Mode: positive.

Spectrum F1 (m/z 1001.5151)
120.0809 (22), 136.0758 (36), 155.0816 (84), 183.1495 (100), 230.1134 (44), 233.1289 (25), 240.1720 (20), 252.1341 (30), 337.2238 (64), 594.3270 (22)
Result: Assigned ions: 230.1134 C9H16N3O4+, 183.1495 C10H19N2O+, 155.0816 C7H11N2O2+. [M+H]+ of C50H68N10O12; a weak lead is CCC(C)C(NC(=O)C1CCCN1C(=O)CNC(=O)C1CCCN1C(=O)C(Cc1ccccc1)NC(=O)C1CCCN1C(=O)C(N)Cc1ccc(O)cc1)C(=O)N1CCCC1C(=O)NC(CC(N)=O)C(=O)O or something close to it. (p = 0.52). Observed at 2.9 min.
Chance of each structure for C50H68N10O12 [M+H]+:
  CCC(C)C(NC(=O)C1CCCN1C(=O)CNC(=O)C1CCCN1C(=O)C(Cc1ccccc1)NC(=O)C1CCCN1C(=O)C(N)Cc1ccc(O)cc1)C(=O)N1CCCC1C(=O)NC(CC(N)=O)C(=O)O (39%)
  something else (61%)

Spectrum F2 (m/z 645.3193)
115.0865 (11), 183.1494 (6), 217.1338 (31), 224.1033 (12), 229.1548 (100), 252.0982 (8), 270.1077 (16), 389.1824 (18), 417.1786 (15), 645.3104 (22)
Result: Fragments with one fitting formula: 115.0865 C5H11N2O+. Observed at 2.9 min.

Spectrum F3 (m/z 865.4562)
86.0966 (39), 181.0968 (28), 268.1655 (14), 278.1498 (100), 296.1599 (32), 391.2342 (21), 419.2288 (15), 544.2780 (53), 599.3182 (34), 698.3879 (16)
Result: Fragments with one fitting formula: 86.0966 C5H12N+. Often a marker: 86.0966 (leucine or isoleucine immonium); isomers are possible. Observed at 2.9 min.

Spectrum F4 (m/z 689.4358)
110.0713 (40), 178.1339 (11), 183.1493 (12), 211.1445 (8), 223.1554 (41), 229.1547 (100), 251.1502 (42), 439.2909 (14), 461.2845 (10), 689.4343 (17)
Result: Peaks explained: 229.1547 C11H21N2O3+, 223.1554 C11H19N4O+. [M+H]+ of C34H56N8O7; a weak lead is CC(C)CC(NC(=O)C1CCCN1C(=O)C(CC(C)C)NC(=O)C1CCCN1C(=O)C(CC(C)C)NC(=O)C(N)Cc1cnc[nH]1)C(=O)O or something close to it. (p = 0.51). Observed at 2.9 min.
Chance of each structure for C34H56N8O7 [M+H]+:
  CC(C)CC(NC(=O)C1CCCN1C(=O)C(CC(C)C)NC(=O)C1CCCN1C(=O)C(CC(C)C)NC(=O)C(N)Cc1cnc[nH]1)C(=O)O (31%)
  CC(C)CC(N)C(=O)NC(Cc1cnc[nH]1)C(=O)NC(CC(C)C)C(=O)N1CCCC1C(=O)NC(CC(C)C)C(=O)N1CCCC1C(=O)O (4%)
  something else (65%)

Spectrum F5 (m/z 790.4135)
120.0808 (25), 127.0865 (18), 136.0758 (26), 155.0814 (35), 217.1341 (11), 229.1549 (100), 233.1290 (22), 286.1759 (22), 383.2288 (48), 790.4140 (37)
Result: [M+H]+ of C41H55N7O9; probably CCC(C)C(NC(=O)C1CCCN1C(=O)CNC(=O)C1CCCN1C(=O)C(Cc1ccccc1)NC(=O)C1CCCN1C(=O)C(N)Cc1ccc(O)cc1)C(=O)O or a near isomer. (p = 0.70). Observed at 3.0 min.
Chance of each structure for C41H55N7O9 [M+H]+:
  CCC(C)C(NC(=O)C1CCCN1C(=O)CNC(=O)C1CCCN1C(=O)C(Cc1ccccc1)NC(=O)C1CCCN1C(=O)C(N)Cc1ccc(O)cc1)C(=O)O (70%)
  something else (30%)

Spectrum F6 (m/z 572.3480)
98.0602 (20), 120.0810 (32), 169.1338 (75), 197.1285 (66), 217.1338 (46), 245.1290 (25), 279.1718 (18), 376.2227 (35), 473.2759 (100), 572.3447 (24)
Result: [M+H]+ of C30H45N5O6; a weak lead is CC(C)CC(NC(=O)C(Cc1ccccc1)NC(=O)C1CCCN1C(=O)C1CCCN1C(=O)C(N)C(C)C)C(=O)O or something close to it. (p = 0.57). Observed at 3.0 min.
Chance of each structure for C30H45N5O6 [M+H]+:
  CC(C)CC(NC(=O)C(Cc1ccccc1)NC(=O)C1CCCN1C(=O)C1CCCN1C(=O)C(N)C(C)C)C(=O)O (57%)
  CCC(C)C(NC(=O)C(Cc1ccccc1)NC(=O)C1CCCN1C(=O)C1CCCN1C(=O)C(N)C(C)C)C(=O)O (in silico) (5%)
  something else (38%)

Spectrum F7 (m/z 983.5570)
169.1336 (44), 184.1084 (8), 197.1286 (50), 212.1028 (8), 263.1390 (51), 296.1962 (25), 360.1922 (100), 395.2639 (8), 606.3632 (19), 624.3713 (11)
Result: C48H75N10O12+; most likely C48H74N10O12 as [M+H]+. No structure assigned. Likely class: Polypeptides. (p = 0.81). Observed at 3.1 min.

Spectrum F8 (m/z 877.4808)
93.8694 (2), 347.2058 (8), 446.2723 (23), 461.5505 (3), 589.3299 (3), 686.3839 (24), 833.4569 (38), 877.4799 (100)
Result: Best ion formula, uncertain: C43H66N8NaO10+. (p = 0.88). Observed at 3.1 min.

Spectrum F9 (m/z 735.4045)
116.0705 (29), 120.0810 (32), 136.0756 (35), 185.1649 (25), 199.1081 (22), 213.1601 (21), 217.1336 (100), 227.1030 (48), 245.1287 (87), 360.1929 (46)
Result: C39H55N6O8+; most likely C39H54N6O8 as [M+H]+. No structure assigned. This scan alone may not settle the call. (p = 0.86). Observed at 3.1 min.
Chance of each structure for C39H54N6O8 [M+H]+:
  CC(C)CC(N)C(=O)NC(C(=O)NC(Cc1ccc(O)cc1)C(=O)N1CCCC1C(=O)NC(Cc1ccccc1)C(=O)N1CCCC1C(=O)O)C(C)C (41%)
  something else (59%)

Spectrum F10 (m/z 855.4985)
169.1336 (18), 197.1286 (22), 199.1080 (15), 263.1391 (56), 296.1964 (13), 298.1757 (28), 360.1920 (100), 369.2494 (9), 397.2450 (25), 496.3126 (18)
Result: Main product ions: 298.1757 C14H24N3O4+, 263.1391 C14H19N2O3+, 197.1286 C10H17N2O2+, 169.1336 C9H17N2O+. [M+H]+ of C43H66N8O10; a weak lead is CC(C)C(NC(=O)C(NC(=O)C1CCCN1C(=O)C(N)C(C)O)C(C)C)C(=O)NC(C(=O)N1CCCC1C(=O)N1CCCC1C(=O)NC(Cc1ccccc1)C(=O)O)C(C)C or something close to it. Likely class: Polypeptides. (p = 0.64). Observed at 3.1 min.
Chance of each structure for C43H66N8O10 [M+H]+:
  CC(C)C(NC(=O)C(NC(=O)C1CCCN1C(=O)C(N)C(C)O)C(C)C)C(=O)NC(C(=O)N1CCCC1C(=O)N1CCCC1C(=O)NC(Cc1ccccc1)C(=O)O)C(C)C (64%)
  something else (36%)

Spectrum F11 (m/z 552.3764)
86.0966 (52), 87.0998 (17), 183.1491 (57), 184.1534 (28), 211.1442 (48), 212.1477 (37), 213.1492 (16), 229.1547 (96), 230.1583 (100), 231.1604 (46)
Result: C28H50N5O6+; most likely C28H49N5O6 as [M+H]+. No structure assigned. (p = 0.92). Observed at 3.1 min.
Chance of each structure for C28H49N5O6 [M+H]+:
  CCC(C)C(N)C(=O)N1CCCC1C(=O)NC(C(=O)N1CCCC1C(=O)NC(C(=O)O)C(C)CC)C(C)CC (in silico) (12%)
  CC(C)CC(N)C(=O)N1CCCC1C(=O)NC(CC(C)C)C(=O)N1CCCC1C(=O)NC(CC(C)C)C(=O)O (4%)
  something else (84%)

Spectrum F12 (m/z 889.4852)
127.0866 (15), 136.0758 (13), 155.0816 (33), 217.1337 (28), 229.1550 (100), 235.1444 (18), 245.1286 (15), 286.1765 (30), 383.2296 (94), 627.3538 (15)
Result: [M+H]+ of C46H64N8O10; a weak lead is CCC(C)C(NC(=O)C1CCCN1C(=O)CNC(=O)C1CCCN1C(=O)C(Cc1ccccc1)NC(=O)C1CCCN1C(=O)C(Cc1ccc(O)cc1)NC(=O)C(N)C(C)C)C(=O)O or something close to it. (p = 0.51). Observed at 3.2 min.
Chance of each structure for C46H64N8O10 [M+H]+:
  CCC(C)C(NC(=O)C1CCCN1C(=O)CNC(=O)C1CCCN1C(=O)C(Cc1ccccc1)NC(=O)C1CCCN1C(=O)C(Cc1ccc(O)cc1)NC(=O)C(N)C(C)C)C(=O)O (37%)
  CCC(C)C(NC(=O)C1CCCN1C(=O)CNC(=O)C1CCCN1C(=O)C(Cc1ccccc1)NC(=O)C1CCCN1C(=O)C(NC(=O)C(N)Cc1ccc(O)cc1)C(C)C)C(=O)O (in silico) (3%)
  something else (60%)

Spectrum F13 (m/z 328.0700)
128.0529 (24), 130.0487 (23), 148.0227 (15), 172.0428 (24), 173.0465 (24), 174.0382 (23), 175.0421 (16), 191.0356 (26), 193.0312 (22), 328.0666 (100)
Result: No annotation. Observed at 3.8 min.

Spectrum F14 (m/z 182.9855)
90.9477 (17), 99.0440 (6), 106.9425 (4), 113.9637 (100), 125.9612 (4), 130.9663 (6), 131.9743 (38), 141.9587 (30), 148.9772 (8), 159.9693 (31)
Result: Reads as inorganic or metal-containing ion. (p = 0.80). Observed at 4.5 min.

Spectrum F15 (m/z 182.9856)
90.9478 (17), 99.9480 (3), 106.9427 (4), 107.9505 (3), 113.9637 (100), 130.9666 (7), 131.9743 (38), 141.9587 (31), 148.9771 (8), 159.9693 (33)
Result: Reads as inorganic or metal-containing ion. (p = 0.80). Observed at 4.5 min.

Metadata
Organisms in the study include: Pseudomonas, Bacillus
Instrument: Q Exactive
Study design: Time course of interaction between Pseudomonas and Bacillus in LB medium, sampled at 24, 48, 72 and 96 hours. Cultures include Bacillus strain 3610, Pseudomonas strain 1606, a T6SS-related strain and a triple mutant, plus LB medium controls.
Time: 72 hours
Title: Pseud Bac timecourse
